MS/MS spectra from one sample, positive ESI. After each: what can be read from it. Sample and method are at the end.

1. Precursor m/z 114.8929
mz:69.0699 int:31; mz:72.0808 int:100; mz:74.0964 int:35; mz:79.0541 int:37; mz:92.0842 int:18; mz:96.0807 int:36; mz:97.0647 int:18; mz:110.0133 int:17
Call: No formula scored well. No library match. Elutes at 1.1 min.

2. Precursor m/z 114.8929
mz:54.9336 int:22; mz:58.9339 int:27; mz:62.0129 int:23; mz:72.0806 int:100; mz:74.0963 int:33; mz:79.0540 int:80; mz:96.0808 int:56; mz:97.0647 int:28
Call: No formula scored well. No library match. Elutes at 1.0 min.

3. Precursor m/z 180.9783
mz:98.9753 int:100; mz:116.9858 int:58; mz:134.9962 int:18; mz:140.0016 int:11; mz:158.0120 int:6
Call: Likely inorganic or metal-containing ion. Elutes at 1.2 min.

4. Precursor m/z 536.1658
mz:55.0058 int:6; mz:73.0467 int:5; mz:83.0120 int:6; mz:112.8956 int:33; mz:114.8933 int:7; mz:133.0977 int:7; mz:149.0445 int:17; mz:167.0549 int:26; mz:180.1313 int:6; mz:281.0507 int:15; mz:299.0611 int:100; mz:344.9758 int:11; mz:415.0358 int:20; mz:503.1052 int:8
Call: Small ions: 149.0445 C5H9O5+, 133.0977 C5H13N2O2+. No formula scored well. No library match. Elutes at 1.2 min.

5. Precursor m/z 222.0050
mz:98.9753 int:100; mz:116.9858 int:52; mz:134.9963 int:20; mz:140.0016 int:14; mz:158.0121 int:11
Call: Likely calcium adduct ion: CaC6H9NO4Na+. Elutes at 1.1 min.

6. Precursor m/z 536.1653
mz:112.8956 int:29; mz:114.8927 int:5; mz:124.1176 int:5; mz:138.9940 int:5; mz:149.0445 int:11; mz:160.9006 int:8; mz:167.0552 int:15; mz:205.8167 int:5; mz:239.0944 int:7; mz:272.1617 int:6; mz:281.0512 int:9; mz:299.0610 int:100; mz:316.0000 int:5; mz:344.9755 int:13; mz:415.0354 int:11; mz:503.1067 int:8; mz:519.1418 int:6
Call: Likely siloxane background ion. Elutes at 1.2 min.

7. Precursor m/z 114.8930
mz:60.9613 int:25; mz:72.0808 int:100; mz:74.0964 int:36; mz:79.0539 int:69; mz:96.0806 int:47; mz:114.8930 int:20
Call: No formula scored well. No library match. Elutes at 1.2 min.

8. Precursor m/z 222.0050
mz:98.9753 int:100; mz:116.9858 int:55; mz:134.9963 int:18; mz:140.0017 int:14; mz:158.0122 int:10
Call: Likely calcium adduct ion: CaC6H9NO4Na+. Elutes at 1.0 min.

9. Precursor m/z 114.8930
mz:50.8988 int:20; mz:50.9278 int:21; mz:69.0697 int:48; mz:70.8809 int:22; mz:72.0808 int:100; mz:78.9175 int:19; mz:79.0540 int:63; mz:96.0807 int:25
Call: No formula scored well. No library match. Elutes at 1.0 min.

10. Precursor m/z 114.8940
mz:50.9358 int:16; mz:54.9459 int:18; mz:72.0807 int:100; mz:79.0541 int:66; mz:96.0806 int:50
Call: No formula scored well. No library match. Elutes at 1.1 min.

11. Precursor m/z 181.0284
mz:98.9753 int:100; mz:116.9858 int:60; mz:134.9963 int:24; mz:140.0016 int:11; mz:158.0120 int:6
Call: Likely calcium adduct ion: CaC6H9N2O2+. Elutes at 1.2 min.

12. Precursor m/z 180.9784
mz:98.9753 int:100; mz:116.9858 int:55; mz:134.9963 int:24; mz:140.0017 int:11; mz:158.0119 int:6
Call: Likely inorganic or metal-containing ion. Elutes at 1.1 min.

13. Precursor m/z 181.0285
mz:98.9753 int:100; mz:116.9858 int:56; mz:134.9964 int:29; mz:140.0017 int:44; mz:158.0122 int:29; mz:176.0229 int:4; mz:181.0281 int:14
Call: Likely calcium adduct ion: CaC6H9N2O2+. Elutes at 1.0 min.

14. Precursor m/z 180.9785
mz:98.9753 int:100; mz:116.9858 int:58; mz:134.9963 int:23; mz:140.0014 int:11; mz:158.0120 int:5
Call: Likely inorganic or metal-containing ion. Elutes at 1.2 min.

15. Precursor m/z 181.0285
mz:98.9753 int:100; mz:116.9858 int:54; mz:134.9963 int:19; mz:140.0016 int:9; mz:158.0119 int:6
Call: Likely calcium adduct ion: CaC6H9N2O2+. Elutes at 0.9 min.

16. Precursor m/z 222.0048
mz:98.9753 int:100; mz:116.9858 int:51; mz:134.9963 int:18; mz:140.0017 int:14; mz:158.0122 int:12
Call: Likely calcium adduct ion: CaC6H9NO4Na+. Elutes at 0.9 min.

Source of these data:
Instrument: Thermo Fusion
This injection: run type: blank
Project: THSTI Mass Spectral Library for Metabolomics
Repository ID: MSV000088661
